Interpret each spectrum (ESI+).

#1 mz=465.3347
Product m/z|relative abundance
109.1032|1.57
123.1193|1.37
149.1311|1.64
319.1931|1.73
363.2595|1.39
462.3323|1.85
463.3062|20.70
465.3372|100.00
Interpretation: Tentative composition C29H46NaO3+. This ion alone may not settle the call. It comes off at 506 s.

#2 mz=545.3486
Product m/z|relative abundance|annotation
125.0948|5.50|
135.1173|4.61|C10H15+
137.1321|4.94|
147.1189|3.82|C11H15+
171.1063|5.01|
187.1467|4.31|
189.1645|4.08|C14H21+
227.1333|5.35|
249.1067|5.16|
277.1794|6.01|
375.1737|4.57|
431.2436|6.31|C23H36NaO6+ (loss of C7H14O)
507.3329|4.31|
509.3015|4.83|
542.3497|4.12|
543.3304|26.29|
543.3712|15.52|
545.3473|100.00|C30H50NaO7+ precursor
Interpretation: Tentative composition C30H50NaO7+. This scan alone may not settle the call. It comes off at 502 s.

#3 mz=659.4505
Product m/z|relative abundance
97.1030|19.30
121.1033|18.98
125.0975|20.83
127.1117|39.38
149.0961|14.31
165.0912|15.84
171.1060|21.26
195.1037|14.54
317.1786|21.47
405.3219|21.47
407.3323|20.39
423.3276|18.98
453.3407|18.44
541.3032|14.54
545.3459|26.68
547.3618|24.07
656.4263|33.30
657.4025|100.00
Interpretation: Fragments with one fitting formula: 121.1033 C9H13+, 97.1030 C7H13+. It comes off at 499 s.

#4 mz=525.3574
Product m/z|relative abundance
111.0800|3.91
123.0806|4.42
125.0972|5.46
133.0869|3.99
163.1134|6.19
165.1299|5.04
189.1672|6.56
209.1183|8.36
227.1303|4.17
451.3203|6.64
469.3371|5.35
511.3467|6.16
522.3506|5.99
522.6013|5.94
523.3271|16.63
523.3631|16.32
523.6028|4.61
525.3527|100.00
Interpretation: Fragments with one fitting formula: 165.1299 C11H17O+. It comes off at 491 s.

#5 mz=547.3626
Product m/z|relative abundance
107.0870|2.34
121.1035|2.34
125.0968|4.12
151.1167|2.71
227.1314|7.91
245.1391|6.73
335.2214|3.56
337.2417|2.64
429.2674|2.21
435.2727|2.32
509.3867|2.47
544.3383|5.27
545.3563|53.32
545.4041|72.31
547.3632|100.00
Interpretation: Tentative composition C30H52NaO7+. This scan alone may not settle the call. It comes off at 485 s.

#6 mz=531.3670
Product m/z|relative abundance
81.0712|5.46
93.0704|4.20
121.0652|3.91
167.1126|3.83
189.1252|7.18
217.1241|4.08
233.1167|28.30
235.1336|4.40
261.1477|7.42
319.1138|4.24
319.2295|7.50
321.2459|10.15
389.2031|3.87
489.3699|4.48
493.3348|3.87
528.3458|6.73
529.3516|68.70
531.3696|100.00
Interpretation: Tentative composition C30H52NaO6+. This scan alone may not settle the call. It comes off at 504 s.

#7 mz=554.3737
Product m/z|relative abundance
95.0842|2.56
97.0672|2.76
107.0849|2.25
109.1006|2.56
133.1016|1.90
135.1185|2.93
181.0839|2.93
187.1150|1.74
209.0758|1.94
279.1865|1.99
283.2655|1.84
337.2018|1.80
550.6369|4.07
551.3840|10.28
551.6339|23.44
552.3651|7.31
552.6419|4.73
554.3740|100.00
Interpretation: Fragments with one fitting formula: 135.1185 C10H15+. It comes off at 506 s.

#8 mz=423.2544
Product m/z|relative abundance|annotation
134.9852|19.36|C3H4O4P+
152.9960|30.27|C3H6O5P+
162.9802|37.16|C4H4O5P+
180.9911|100.00|C4H6O6P+
181.9942|3.87|
199.0019|6.76|
237.0546|3.57|
Interpretation: [M+H]+ of C20H39O7P; best candidate, uncertain: dibutyl 2-dibutoxyphosphorylbutanedioate, CCCCOC(=O)CC(C(=O)OCCCC)P(=O)(OCCCC)OCCCC. This scan alone may not settle the call. It comes off at 482 s.
Chance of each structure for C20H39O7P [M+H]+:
  dibutyl 2-dibutoxyphosphorylbutanedioate, CCCCOC(=O)CC(C(=O)OCCCC)P(=O)(OCCCC)OCCCC 57%
  none of these 43%

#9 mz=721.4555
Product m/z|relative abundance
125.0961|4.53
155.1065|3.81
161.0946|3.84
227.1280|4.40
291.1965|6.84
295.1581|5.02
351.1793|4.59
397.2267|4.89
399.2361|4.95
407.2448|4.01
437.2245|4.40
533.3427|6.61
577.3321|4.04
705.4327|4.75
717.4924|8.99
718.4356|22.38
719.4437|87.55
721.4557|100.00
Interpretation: Not annotated. It comes off at 492 s.

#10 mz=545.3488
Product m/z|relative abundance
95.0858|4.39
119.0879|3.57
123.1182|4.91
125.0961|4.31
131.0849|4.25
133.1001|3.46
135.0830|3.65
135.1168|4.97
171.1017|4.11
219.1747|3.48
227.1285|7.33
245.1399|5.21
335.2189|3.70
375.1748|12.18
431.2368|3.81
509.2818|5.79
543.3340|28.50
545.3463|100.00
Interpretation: Tentative composition C32H49O7+. This scan alone may not settle the call. It comes off at 498 s.

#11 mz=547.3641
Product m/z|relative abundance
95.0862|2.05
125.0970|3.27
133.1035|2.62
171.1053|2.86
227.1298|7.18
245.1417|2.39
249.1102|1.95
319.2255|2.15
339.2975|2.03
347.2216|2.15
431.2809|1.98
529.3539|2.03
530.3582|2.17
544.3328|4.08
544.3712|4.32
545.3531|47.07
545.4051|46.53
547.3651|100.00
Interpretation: Tentative composition C30H52NaO7+. This scan alone may not settle the call. It comes off at 485 s.

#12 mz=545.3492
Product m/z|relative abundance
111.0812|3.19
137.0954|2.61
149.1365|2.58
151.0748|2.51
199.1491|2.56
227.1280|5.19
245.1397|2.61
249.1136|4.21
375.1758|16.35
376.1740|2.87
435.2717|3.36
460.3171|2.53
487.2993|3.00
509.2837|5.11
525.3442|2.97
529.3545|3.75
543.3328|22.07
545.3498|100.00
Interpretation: Tentative composition C32H49O7+. This scan alone may not settle the call. It comes off at 498 s.

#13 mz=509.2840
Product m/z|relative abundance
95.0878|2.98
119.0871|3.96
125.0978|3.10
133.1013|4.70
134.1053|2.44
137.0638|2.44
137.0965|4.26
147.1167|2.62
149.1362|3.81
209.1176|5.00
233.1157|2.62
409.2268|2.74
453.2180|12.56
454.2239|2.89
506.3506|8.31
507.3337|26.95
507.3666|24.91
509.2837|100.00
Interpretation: Tentative composition C29H43NaO4P+. This ion alone may not settle the call. It comes off at 497 s.

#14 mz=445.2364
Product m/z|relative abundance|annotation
159.0197|3.96|
177.0306|3.99|
179.0695|24.73|
259.0362|23.36|C8H13NaO6P+ (loss of C12H26O)
287.1045|6.39|C11H21NaO5P+ (loss of C9H18O2)
315.0998|29.39|C12H21NaO6P+ (loss of C8H18O)
316.1029|4.23|
333.1103|14.64|C12H23NaO7P+ (loss of C8H16)
343.1677|7.63|
371.1622|5.62|C16H29NaO6P+ (loss of C4H10O)
389.1733|34.23|C16H31NaO7P+ (loss of C4H8)
390.1764|6.39|
443.3378|100.00|
445.2363|75.05|C20H39NaO7P+ precursor
Interpretation: Tentative composition C20H39NaO7P+. This scan alone may not settle the call. It comes off at 482 s.

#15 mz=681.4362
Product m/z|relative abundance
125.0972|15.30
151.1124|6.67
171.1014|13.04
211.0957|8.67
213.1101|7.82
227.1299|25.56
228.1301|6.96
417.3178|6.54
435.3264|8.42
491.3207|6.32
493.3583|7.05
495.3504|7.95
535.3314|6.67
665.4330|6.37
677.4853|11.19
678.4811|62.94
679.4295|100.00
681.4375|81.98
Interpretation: Tentative composition C39H62NaO8+. This scan alone may not settle the call. It comes off at 490 s.

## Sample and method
Species: Homo sapiens
Acquired on: maXis
Study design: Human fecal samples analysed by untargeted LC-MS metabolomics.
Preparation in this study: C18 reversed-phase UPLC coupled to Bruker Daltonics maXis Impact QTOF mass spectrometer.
Method: C18 reversed-phase UPLC, Bruker maXis Impact QTOF
Material: feces
Project: ONR - Human- QTOF
Tags: human, fecal
Repository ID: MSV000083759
